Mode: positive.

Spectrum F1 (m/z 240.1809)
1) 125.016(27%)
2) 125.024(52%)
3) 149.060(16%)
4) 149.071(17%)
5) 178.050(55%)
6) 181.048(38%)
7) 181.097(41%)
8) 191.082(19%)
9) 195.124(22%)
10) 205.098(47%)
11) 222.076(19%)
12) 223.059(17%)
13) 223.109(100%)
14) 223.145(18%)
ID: Ion formula C10H26NO5+; adduct and structure open. A better scan would help confirm this. Much of the strong signal is not assigned to this ion. Elutes at 34 s.

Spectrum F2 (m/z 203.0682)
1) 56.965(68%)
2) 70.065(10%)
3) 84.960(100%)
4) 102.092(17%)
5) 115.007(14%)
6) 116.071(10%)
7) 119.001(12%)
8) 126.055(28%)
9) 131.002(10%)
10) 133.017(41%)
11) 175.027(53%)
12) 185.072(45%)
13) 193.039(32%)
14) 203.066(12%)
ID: Best ion formula, uncertain: C7H16KO4+. Another ion of the same compound would help confirm this. Much of the strong signal is not assigned to this ion. Elutes at 34 s.

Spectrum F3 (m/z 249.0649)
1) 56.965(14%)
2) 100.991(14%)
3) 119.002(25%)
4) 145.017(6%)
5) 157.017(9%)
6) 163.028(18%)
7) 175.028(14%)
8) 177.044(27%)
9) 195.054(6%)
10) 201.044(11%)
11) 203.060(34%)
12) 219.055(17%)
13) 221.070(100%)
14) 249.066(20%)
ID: Likely calcium adduct ion: CaC8H17O6+. Elutes at 35 s.

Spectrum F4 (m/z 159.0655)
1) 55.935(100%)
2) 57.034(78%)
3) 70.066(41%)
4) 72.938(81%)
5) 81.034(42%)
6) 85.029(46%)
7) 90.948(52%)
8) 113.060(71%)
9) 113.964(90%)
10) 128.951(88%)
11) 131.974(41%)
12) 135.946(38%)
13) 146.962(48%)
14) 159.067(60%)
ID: Precursor loses CH2O2 to 113.060. By mass alone: 113.060 C6H9O2+, 85.029 C4H5O2+, 81.034 C5H5O+, 57.034 C3H5O+. No confident formula. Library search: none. Elutes at 35 s.

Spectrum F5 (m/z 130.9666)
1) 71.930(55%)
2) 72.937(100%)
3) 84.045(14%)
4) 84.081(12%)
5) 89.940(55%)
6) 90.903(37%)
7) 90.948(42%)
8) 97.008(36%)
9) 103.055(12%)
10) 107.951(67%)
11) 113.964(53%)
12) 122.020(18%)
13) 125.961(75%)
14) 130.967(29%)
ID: Likely iron adduct ion: FeC2H5NO2+. Elutes at 36 s.

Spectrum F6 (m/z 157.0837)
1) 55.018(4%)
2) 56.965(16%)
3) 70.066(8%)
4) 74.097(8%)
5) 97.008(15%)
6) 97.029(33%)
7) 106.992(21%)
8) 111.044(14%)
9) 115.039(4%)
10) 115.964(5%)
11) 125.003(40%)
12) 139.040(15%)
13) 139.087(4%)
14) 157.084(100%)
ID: By mass alone: 111.044 C6H7O2+, 97.029 C5H5O2+. No confident formula. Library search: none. Elutes at 37 s.

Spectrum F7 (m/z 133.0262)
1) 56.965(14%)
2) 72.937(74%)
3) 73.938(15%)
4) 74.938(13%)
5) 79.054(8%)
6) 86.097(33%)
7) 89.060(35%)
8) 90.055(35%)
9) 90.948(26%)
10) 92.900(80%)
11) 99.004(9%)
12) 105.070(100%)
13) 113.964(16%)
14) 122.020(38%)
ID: No confident formula. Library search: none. Elutes at 38 s.

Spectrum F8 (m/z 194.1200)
1) 58.066(18%) "C3H8N+"
2) 84.960(16%)
3) 89.060(4%)
4) 102.970(2%)
5) 107.049(4%) "C7H7O+"
6) 135.044(61%) "C8H7O2+"
7) 148.076(4%) "C9H10NO+"
8) 149.060(4%) "C9H9O2+"
9) 170.914(2%)
10) 176.071(5%)
11) 176.107(2%)
12) 177.103(6%)
13) 188.925(10%)
14) 194.118(100%) "C11H16NO2+ precursor"
ID: C11H16NO2+; most likely C11H15NO2 as [M+H]+. No structure assigned. Elutes at 39 s.
Candidates for C11H15NO2 [M+H]+, with the chance of each: Butyl 4-aminobenzoate, CCCCOC(=O)c1ccc(N)cc1: 0.28 | pentyl pyridine-4-carboxylate, CCCCCOC(=O)c1ccncc1: 0.07 | other: 0.65

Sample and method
Organism or sample type: Homo sapiens
Acquired on: Q Exactive
Material: saliva
Time: 10:00 h
Extract: 80% methanol
Title: SEED - Saliva Dataset
Keywords: saliva, human, SEED
